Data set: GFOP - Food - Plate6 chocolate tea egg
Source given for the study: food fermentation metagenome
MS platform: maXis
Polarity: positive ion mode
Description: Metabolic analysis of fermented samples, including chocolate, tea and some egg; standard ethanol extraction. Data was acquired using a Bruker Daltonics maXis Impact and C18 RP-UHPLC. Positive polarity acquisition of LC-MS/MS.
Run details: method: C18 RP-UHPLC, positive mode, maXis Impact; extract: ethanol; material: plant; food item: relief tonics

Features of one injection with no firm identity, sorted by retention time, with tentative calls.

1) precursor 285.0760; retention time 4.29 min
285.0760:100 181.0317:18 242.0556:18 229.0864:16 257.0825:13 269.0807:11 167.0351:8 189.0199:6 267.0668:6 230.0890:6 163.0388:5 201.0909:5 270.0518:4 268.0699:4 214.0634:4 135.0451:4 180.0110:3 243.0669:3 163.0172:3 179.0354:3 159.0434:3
Ion formula C16H13O5+; adduct and structure open.

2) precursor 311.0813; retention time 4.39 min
156.0769:100[C6H10N3O2+ (*Nc1cc(OC)nc(OC)n1)] 108.0450:39[C6H6NO+] 156.0116:38[C6H6NO2S+ (*S(=O)(=O)c1ccc(N)cc1)] 92.0502:22[C6H6N+ (*c1ccc(N)cc1)] 311.0804:15[precursor] 154.0611:12[C6H8N3O2+ (*Nc1cc(OC)nc(OC)n1)] 245.1032:10[C12H13N4O2+] 218.0232:8[C6H8N3O4S+ (*S(=O)(=O)Nc1cc(OC)nc(OC)n1)] 155.0687:7 173.0590:7 157.0804:6 230.0813:4 141.0538:4 110.0588:3 127.0504:3 157.0146:3 93.0562:2 125.0596:2 109.0484:2
[M+H]+ of C12H14N4O4S, probably Sulfadimethoxine, COc1cc(NS(=O)(=O)c2ccc(N)cc2)nc(OC)n1. Likely class: Benzene and substituted derivatives. Confidence 0.79.
Chance of each structure for C12H14N4O4S [M+H]+: Sulfadimethoxine, COc1cc(NS(=O)(=O)c2ccc(N)cc2)nc(OC)n1 79%; sulphamoprine, COc1cc(OC)nc(NS(=O)(=O)c2ccc(N)cc2)n1 9%; Sulfadoxine, COc1ncnc(NS(=O)(=O)c2ccc(N)cc2)c1OC 5%; not listed 7%

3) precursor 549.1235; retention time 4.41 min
301.0708:100[C16H13O6+] 181.0863:38[C10H13O3+] 163.0757:27[C10H11O2+] 129.0556:23[C6H9O3+] 135.0795:20 302.0745:16 189.0752:13[C8H13O5+] 117.0715:11 145.0655:9[C10H9O+] 133.0655:7[C9H9O+] 107.0865:7[C8H11+] 111.0450:6[C6H7O2+] 299.0563:6[C16H11O6+] 163.0393:4[C9H7O3+] 369.1519:4 182.0894:4 303.0868:4 321.0956:3 136.0848:3 179.0692:3 119.0856:3 351.1430:3 161.0576:3 286.0493:3 121.0667:3 199.0995:3 105.0701:3 151.0748:3
Likely formula C25H24O14 ([M+H]+, ion C25H25O14+). Confidence 0.78.
Chance of each structure for C25H24O14 [M+H]+: COc1c(OC2OC(COC(=O)CC(=O)O)C(O)C(O)C2O)cc2occ(-c3ccc(O)cc3)c(=O)c2c1O 15%; COc1c(OC2OC(COC(=O)CC(=O)O)C(O)C(O)C2O)cc2oc(-c3ccc(O)cc3)cc(=O)c2c1O 14%; Chrysoeriol 7-O-(6''-malonyl-glucoside), COc1cc(-c2cc(=O)c3c(O)cc(OC4OC(COC(=O)CC(=O)O)C(O)C(O)C4O)cc3o2)ccc1O 3%; not listed 68%
